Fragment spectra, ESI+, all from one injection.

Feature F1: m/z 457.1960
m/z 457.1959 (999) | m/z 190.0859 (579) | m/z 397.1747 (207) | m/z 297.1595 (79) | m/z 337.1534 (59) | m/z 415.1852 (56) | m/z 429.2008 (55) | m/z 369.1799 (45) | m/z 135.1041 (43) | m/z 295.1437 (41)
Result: C24H29N2O7+; most likely C24H28N2O7 as [M+H]+. No structure assigned. It comes off at 3.8 min.
Assigned peaks: 190.0859 C11H12NO2+; 295.1437 C18H19N2O2+; 297.1595 C18H21N2O2+; 337.1534 C20H21N2O3+; 369.1799 C21H25N2O4+ (C3H4O3 lost); 397.1747 C22H25N2O5+ (C2H4O2 lost); 415.1852 C22H27N2O6+ (C2H2O lost); 429.2008 C23H29N2O6+ (CO lost); 457.1959 C24H29N2O7+ (precursor)

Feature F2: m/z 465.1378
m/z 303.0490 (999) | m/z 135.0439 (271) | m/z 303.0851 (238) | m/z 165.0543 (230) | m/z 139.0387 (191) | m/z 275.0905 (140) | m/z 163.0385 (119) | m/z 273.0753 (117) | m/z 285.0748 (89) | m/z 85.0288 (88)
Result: Tentative composition C22H25O11+. It comes off at 4.0 min.
Assigned peaks: 85.0288 C4H5O2+; 135.0439 C8H7O2+; 139.0387 C7H7O3+; 163.0385 C9H7O3+; 165.0543 C9H9O3+; 273.0753 C15H13O5+; 275.0905 C15H15O5+; 285.0748 C16H13O5+; 303.0490 C15H11O7+; 303.0851 C16H15O6+

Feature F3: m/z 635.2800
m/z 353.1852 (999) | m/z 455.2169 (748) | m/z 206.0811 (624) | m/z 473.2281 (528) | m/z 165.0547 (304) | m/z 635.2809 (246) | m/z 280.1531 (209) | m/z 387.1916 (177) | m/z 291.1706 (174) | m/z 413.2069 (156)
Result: Neutral losses: C6H10O5 to 473.2281, C6H12O6 to 455.2169. It comes off at 5.2 min.

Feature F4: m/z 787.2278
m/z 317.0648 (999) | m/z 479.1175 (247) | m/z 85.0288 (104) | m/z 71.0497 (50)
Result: [M+H]+ of C34H42O21; a weak lead is COc1cc(-c2oc3cc(OC4OC(COC5OC(C)C(O)C(O)C5O)C(O)C(O)C4O)cc(O)c3c(=O)c2OC2OC(CO)C(O)C(O)C2O)ccc1O or something close to it. It comes off at 3.6 min.
Ranked candidates for C34H42O21 [M+H]+: COc1cc(-c2oc3cc(OC4OC(CO)C(O)C(O)C4O)cc(O)c3c(=O)c2OC2OC(COC3OC(C)C(O)C(O)C3O)C(O)C(O)C2O)ccc1O: 0.12; COc1cc(-c2oc3cc(OC4OC(CO)C(O)C(O)C4O)cc(O)c3c(=O)c2OC2OC(CO)C(O)C(O)C2OC2OC(C)C(O)C(O)C2O)ccc1O: 0.06; COc1cc(-c2oc3cc(OC4OC(COC5OC(C)C(O)C(O)C5O)C(O)C(O)C4O)cc(O)c3c(=O)c2OC2OC(CO)C(O)C(O)C2O)ccc1O: 0.05; COc1ccc(-c2oc3cc(OC4OC(CO)C(O)C(O)C4O)cc(O)c3c(=O)c2OC2OC(COC3OC(C)C(O)C(O)C3O)C(O)C(O)C2O)cc1O: 0.05; not listed: 0.72
Assigned peaks: 71.0497 C4H7O+; 85.0288 C4H5O2+; 317.0648 C16H13O7+; 479.1175 C22H23O12+

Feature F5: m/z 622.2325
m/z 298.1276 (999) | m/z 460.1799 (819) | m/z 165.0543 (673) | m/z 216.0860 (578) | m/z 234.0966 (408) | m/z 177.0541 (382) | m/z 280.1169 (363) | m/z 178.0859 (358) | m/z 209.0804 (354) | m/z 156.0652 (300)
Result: Ranked ion formulas (unconfirmed): C26H40NO16+ (100% of fragment height). If C26H40NO16+: assigned ions: 460.1799 C20H30NO11+, 298.1276 C14H20NO6+, 280.1169 C14H18NO5+, 234.0966 C9H16NO6+, 216.0860 C9H14NO5+, 209.0804 C11H13O4+, 178.0859 C10H12NO2+, 177.0541 C10H9O3+, 165.0543 C9H9O3+, 156.0652 C7H10NO3+. Neutral losses: C6H10O5 to 460.1799, C12H20O10 to 298.1276. It comes off at 3.9 min.

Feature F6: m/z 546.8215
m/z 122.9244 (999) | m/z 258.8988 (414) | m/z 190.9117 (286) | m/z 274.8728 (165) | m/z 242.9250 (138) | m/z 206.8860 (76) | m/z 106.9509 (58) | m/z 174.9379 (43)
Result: Likely inorganic or metal-containing ion. It comes off at 1.8 min.

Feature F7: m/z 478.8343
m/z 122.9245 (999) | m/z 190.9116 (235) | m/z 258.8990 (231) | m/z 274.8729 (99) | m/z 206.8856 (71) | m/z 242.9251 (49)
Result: Likely inorganic or metal-containing ion. It comes off at 1.8 min.

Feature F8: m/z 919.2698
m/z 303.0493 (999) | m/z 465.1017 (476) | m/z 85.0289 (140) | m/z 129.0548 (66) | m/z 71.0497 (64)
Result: [M+H]+ of C39H50O25; a weak lead is CC1OC(OCC2OC(OC3C(Oc4c(-c5ccc(O)c(O)c5)oc5cc(OC6OC(C)C(O)C(O)C6O)cc(O)c5c4=O)OC(CO)C(O)C3O)C(O)C(O)C2O)C(O)C(O)C1O or something close to it. It comes off at 3.1 min.
Ranked candidates for C39H50O25 [M+H]+: CC1OC(OCC2OC(Oc3c(-c4ccc(O)c(O)c4)oc4cc(OC5OC(CO)C(O)C(O)C5O)cc(O)c4c3=O)C(OC3OC(C)C(O)C(O)C3O)C(O)C2O)C(O)C(O)C1O: 0.24; Quercetin 3-(glucosyl-(1->4)-rhamnoside) 7-rutinoside, CC1OC(OCC2OC(Oc3cc(O)c4c(=O)c(OC5OC(C)C(OC6OC(CO)C(O)C(O)C6O)C(O)C5O)c(-c5ccc(O)c(O)c5)oc4c3)C(O)C(O)C2O)C(O)C(O)C1O: 0.14; CC1OC(OCC2OC(OC3C(Oc4c(-c5ccc(O)c(O)c5)oc5cc(OC6OC(C)C(O)C(O)C6O)cc(O)c5c4=O)OC(CO)C(O)C3O)C(O)C(O)C2O)C(O)C(O)C1O: 0.06; not listed: 0.56
Assigned peaks: 71.0497 C4H7O+; 85.0289 C4H5O2+; 129.0548 C6H9O3+; 303.0493 C15H11O7+; 465.1017 C21H21O12+

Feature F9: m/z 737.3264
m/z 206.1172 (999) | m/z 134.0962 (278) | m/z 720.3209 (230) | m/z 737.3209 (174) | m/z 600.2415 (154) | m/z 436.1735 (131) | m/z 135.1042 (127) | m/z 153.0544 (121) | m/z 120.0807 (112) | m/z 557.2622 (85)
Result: By mass alone: 134.0962 C9H12N+, 120.0807 C8H10N+. It comes off at 5.2 min.

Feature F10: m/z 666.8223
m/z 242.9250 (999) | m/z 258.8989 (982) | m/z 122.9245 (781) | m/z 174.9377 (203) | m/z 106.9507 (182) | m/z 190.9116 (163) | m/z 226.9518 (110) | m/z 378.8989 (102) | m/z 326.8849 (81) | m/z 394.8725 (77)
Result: Likely inorganic or metal-containing ion. It comes off at 1.8 min.

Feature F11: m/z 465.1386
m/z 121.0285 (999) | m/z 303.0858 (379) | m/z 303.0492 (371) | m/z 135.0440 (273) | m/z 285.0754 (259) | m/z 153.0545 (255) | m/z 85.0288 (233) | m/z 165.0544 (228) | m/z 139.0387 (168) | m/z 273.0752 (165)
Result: Tentative composition C22H25O11+. It comes off at 3.5 min.
Assigned peaks: 85.0288 C4H5O2+; 121.0285 C7H5O2+; 135.0440 C8H7O2+; 139.0387 C7H7O3+; 153.0545 C8H9O3+; 165.0544 C9H9O3+; 273.0752 C15H13O5+; 285.0754 C16H13O5+; 303.0492 C15H11O7+; 303.0858 C16H15O6+

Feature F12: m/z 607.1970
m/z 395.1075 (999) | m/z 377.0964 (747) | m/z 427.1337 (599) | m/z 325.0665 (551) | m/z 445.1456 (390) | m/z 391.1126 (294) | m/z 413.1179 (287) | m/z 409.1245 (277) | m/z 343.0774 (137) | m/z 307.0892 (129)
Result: Tentative composition C27H36NaO14+. A better scan would help confirm this. It comes off at 3.3 min.

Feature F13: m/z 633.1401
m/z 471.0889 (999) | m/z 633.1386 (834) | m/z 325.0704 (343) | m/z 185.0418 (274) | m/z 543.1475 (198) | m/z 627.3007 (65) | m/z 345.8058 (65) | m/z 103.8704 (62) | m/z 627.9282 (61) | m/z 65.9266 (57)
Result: [M+Na]+ of C27H30O16; a weak lead is Luteolin-7,3'-di-O-glucoside, O=c1cc(-c2ccc(O)c(OC3OC(CO)C(O)C(O)C3O)c2)oc2cc(OC3OC(CO)C(O)C(O)C3O)cc(O)c12 or something close to it. A better scan would help confirm this. It comes off at 3.6 min.
Assigned peaks: 185.0418 C6H10NaO5+; 325.0704 C18H13O6+; 471.0889 C21H20NaO11+; 633.1386 C27H30NaO16+ (precursor)

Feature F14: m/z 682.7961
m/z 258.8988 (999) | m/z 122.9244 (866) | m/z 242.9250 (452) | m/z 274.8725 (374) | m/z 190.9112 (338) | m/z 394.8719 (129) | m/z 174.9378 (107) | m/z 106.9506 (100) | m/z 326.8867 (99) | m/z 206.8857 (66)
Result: Likely inorganic or metal-containing ion. It comes off at 1.8 min.

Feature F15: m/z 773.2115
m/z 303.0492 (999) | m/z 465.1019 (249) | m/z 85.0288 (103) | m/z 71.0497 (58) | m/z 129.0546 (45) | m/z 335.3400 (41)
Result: C33H41O21+; most likely C33H40O21 as [M+H]+. No structure assigned. Class: Flavonoids. It comes off at 3.4 min.
Ranked candidates for C33H40O21 [M+H]+: CC1OC(OC2C(Oc3c(-c4ccc(O)c(O)c4)oc4cc(OC5OC(CO)C(O)C(O)C5O)cc(O)c4c3=O)OC(CO)C(O)C2O)C(O)C(O)C1O: 0.08; CC1OC(OCC2OC(Oc3c(-c4ccc(O)cc4)oc4cc(O)c(OC5OC(CO)C(O)C(O)C5O)c(O)c4c3=O)C(O)C(O)C2O)C(O)C(O)C1O: 0.04; CC1OC(OCC2OC(Oc3cc(O)c4c(=O)c(OC5OC(CO)C(O)C(O)C5O)c(-c5ccc(O)c(O)c5)oc4c3)C(O)C(O)C2O)C(O)C(O)C1O: 0.03; not listed: 0.85
Assigned peaks: 71.0497 C4H7O+; 85.0288 C4H5O2+; 129.0546 C6H9O3+; 303.0492 C15H11O7+; 465.1019 C21H21O12+

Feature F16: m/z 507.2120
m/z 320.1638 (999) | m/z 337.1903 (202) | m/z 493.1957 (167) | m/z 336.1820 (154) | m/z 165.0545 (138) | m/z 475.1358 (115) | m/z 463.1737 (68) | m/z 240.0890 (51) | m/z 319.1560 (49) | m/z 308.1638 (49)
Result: Tentative composition C28H31N2O7+. It comes off at 5.0 min.
Assigned peaks: 165.0545 C9H9O3+; 308.1638 C20H22NO2+; 320.1638 C21H22NO2+; 336.1820 C18H26NO5+; 337.1903 C21H25N2O2+; 463.1737 C27H27O7+ (CH4N2 lost); 493.1957 C27H29N2O7+ (CH2 lost)

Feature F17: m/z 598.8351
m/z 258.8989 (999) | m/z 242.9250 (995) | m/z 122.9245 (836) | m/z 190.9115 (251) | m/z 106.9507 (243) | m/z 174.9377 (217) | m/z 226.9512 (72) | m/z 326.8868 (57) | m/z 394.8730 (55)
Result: Likely inorganic or metal-containing ion. It comes off at 1.8 min.

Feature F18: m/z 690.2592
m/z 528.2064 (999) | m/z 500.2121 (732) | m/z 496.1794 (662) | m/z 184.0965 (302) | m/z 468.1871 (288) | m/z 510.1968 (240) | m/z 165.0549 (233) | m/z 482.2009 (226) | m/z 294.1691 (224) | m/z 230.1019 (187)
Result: Ranked ion formulas (unconfirmed): C30H44NO17+ (100% of fragment height). If C30H44NO17+: main product ions: 528.2064 C24H34NO12+, 510.1968 C24H32NO11+, 500.2121 C23H34NO11+, 496.1794 C23H30NO11+, 482.2009 C23H32NO10+, 468.1871 C22H30NO10+, 294.1691 C16H24NO4+, 230.1019 C10H16NO5+, 184.0965 C9H14NO3+, 165.0549 C9H9O3+. Neutral losses: C6H10O5 to 528.2064, C6H12O6 to 510.1968. It comes off at 5.1 min.

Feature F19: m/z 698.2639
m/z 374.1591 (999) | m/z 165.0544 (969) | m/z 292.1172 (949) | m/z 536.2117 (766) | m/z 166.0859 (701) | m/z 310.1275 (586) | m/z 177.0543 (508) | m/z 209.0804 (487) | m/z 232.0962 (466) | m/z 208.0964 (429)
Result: C32H44NO16+; most likely C32H43NO16 as [M+H]+. No structure assigned. It comes off at 4.8 min.
Assigned peaks: 165.0544 C9H9O3+; 166.0859 C9H12NO2+; 177.0543 C10H9O3+; 208.0964 C11H14NO3+; 209.0804 C11H13O4+; 232.0962 C13H14NO3+; 292.1172 C15H18NO5+; 310.1275 C15H20NO6+; 374.1591 C20H24NO6+; 536.2117 C26H34NO11+

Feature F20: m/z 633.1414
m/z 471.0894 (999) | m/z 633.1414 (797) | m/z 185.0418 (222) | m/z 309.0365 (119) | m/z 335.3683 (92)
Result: [M+Na]+ of C27H30O16; probably kaempferol 3,7-di-O-glucoside, O=c1c(OC2OC(CO)C(O)C(O)C2O)c(-c2ccc(O)cc2)oc2cc(OC3OC(CO)C(O)C(O)C3O)cc(O)c12 or a near isomer. Class: Flavonoids. It comes off at 2.0 min.
Ranked candidates for C27H30O16 [M+Na]+: kaempferol 3,7-di-O-glucoside, O=c1c(OC2OC(CO)C(O)C(O)C2O)c(-c2ccc(O)cc2)oc2cc(OC3OC(CO)C(O)C(O)C3O)cc(O)c12: 0.10; Cyanidin-3,5-di-O-glucoside, [O-]c1cc(-c2[o+]c3cc(O)cc(OC4OC(CO)C(O)C(O)C4O)c3cc2OC2OC(CO)C(O)C(O)C2O)ccc1O: 0.10; not listed: 0.80
Assigned peaks: 185.0418 C6H10NaO5+; 309.0365 C15H10NaO6+; 471.0894 C21H20NaO11+; 633.1414 C27H30NaO16+ (precursor)

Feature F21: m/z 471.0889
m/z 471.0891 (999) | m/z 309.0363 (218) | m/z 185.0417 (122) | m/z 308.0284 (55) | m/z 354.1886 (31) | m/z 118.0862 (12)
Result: [M+Na]+ of C21H20O11; probably Kaempferol-3-O-glucoside, O=c1c(OC2OC(CO)C(O)C(O)C2O)c(-c2ccc(O)cc2)oc2cc(O)cc(O)c12 or a near isomer. Class: Flavonoids. It comes off at 4.8 min.
Ranked candidates for C21H20O11 [M+Na]+: Kaempferol-3-O-glucoside, O=c1c(OC2OC(CO)C(O)C(O)C2O)c(-c2ccc(O)cc2)oc2cc(O)cc(O)c12: 0.81; kaempferol 3-O-glucofuranoside, O=c1c(OC2OC(C(O)CO)C(O)C2O)c(-c2ccc(O)cc2)oc2cc(O)cc(O)c12: 0.04; not listed: 0.15
Assigned peaks: 185.0417 C6H10NaO5+; 308.0284 C15H9NaO6+•; 309.0363 C15H10NaO6+; 471.0891 C21H20NaO11+ (precursor)

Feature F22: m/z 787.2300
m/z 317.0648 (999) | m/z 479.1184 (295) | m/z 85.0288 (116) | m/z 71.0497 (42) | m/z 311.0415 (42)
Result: [M+H]+ of C34H42O21; a weak lead is COc1cc(-c2oc3cc(OC4OC(COC5OC(C)C(O)C(O)C5O)C(O)C(O)C4O)cc(O)c3c(=O)c2OC2OC(CO)C(O)C(O)C2O)ccc1O or something close to it. Class: Flavonoids. It comes off at 3.2 min.
Ranked candidates for C34H42O21 [M+H]+: COc1cc(-c2oc3cc(OC4OC(CO)C(O)C(O)C4O)cc(O)c3c(=O)c2OC2OC(COC3OC(C)C(O)C(O)C3O)C(O)C(O)C2O)ccc1O: 0.12; COc1cc(-c2oc3cc(OC4OC(CO)C(O)C(O)C4O)cc(O)c3c(=O)c2OC2OC(CO)C(O)C(O)C2OC2OC(C)C(O)C(O)C2O)ccc1O: 0.06; COc1cc(-c2oc3cc(OC4OC(COC5OC(C)C(O)C(O)C5O)C(O)C(O)C4O)cc(O)c3c(=O)c2OC2OC(CO)C(O)C(O)C2O)ccc1O: 0.05; COc1ccc(-c2oc3cc(OC4OC(CO)C(O)C(O)C4O)cc(O)c3c(=O)c2OC2OC(COC3OC(C)C(O)C(O)C3O)C(O)C(O)C2O)cc1O: 0.05; not listed: 0.72
Assigned peaks: 71.0497 C4H7O+; 85.0288 C4H5O2+; 317.0648 C16H13O7+; 479.1184 C22H23O12+

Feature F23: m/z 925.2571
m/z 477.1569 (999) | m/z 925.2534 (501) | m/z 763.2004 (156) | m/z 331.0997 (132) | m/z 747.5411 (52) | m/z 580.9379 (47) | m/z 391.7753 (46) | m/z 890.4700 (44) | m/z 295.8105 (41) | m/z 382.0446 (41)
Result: [M+Na]+ of C39H50O24; a weak lead is CC1OC(OCC2OC(Oc3c(-c4ccc(O)cc4)oc4cc(OC5OC(CO)C(O)C(O)C5O)cc(O)c4c3=O)C(OC3OC(C)C(O)C(O)C3O)C(O)C2O)C(O)C(O)C1O or something close to it. It comes off at 3.3 min.
Ranked candidates for C39H50O24 [M+Na]+: CC1OC(OCC2OC(Oc3c(-c4ccc(O)cc4)oc4cc(OC5OC(CO)C(O)C(O)C5O)cc(O)c4c3=O)C(OC3OC(C)C(O)C(O)C3O)C(O)C2O)C(O)C(O)C1O: 0.13; CC1OC(OC2C(C)OC(OCC3OC(Oc4c(-c5ccc(O)cc5)oc5cc(OC6OC(CO)C(O)C(O)C6O)cc(O)c5c4=O)C(O)C(O)C3O)C(O)C2O)C(O)C(O)C1O (in silico): 0.03; not listed: 0.84
Assigned peaks: 331.0997 C12H20NaO9+; 477.1569 C18H30NaO13+; 925.2534 C39H50NaO24+ (precursor)

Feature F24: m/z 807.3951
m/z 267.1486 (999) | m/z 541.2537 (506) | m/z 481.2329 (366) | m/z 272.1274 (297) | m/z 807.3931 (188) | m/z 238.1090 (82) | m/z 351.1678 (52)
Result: C46H55N4O9+; most likely C46H54N4O9 as [M+H]+. No structure assigned. It comes off at 5.0 min.
Assigned peaks: 267.1486 C17H19N2O+; 272.1274 C16H18NO3+; 481.2329 C27H33N2O6+; 541.2537 C29H37N2O8+; 807.3931 C46H55N4O9+ (precursor)

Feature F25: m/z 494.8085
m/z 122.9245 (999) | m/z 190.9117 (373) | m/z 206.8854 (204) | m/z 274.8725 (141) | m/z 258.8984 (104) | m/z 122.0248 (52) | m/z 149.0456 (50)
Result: Likely inorganic or metal-containing ion. It comes off at 1.8 min.

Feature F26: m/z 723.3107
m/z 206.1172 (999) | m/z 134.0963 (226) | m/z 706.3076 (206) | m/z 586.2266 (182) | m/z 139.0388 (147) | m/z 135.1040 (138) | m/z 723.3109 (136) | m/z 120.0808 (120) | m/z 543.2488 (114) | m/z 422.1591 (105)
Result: Ranked ion formulas (unconfirmed): C38H47N2O12+ (100% of fragment height). Neutral losses: C6H12O6 to 543.2488. By mass alone: 134.0963 C9H12N+, 120.0808 C8H10N+. It comes off at 5.0 min.

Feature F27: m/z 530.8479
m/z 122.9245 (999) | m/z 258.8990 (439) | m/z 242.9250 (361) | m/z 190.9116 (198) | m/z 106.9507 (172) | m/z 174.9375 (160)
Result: Likely inorganic or metal-containing ion. It comes off at 1.8 min.

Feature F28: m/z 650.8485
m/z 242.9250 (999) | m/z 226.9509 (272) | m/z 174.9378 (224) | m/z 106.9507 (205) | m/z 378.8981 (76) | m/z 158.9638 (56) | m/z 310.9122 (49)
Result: Likely inorganic or metal-containing ion. It comes off at 1.8 min.

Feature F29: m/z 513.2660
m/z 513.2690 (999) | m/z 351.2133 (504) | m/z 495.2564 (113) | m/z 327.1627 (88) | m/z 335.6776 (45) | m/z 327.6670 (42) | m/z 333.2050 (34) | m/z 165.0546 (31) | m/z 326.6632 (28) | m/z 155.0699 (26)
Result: C24H42NaO10+; most likely C24H42O10 as [M+Na]+. No structure assigned. Another ion of the same compound would help confirm this. It comes off at 5.2 min.
Assigned peaks: 155.0699 C8H11O3+; 165.0546 C9H9O3+; 333.2050 C18H30NaO4+; 351.2133 C18H32NaO5+; 495.2564 C24H40NaO9+ (H2O lost); 513.2690 C24H42NaO10+ (precursor)

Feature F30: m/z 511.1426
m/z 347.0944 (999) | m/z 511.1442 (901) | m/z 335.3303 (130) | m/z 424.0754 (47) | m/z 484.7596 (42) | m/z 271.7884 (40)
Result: Tentative composition C21H28NaO13+. It comes off at 3.4 min.
Ranked candidates for C21H28O13 [M+Na]+: O=C(C=Cc1ccc(O)cc1)OC1OC(CO)C(OC2OC(CO)C(O)C(O)C2O)C(O)C1O: 0.12; O=C(C=Cc1ccc(O)cc1)OC1C(CO)OC(O)C(O)C1OC1OC(CO)C(O)C(O)C1O: 0.03; not listed: 0.85
Assigned peaks: 347.0944 C12H20NaO10+; 511.1442 C21H28NaO13+ (precursor)

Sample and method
Sample origin: Catharanthus roseus
Mass spectrometer: Orbitrap Fusion
Setting: botanical garden, adult live plants
Material: flower
Data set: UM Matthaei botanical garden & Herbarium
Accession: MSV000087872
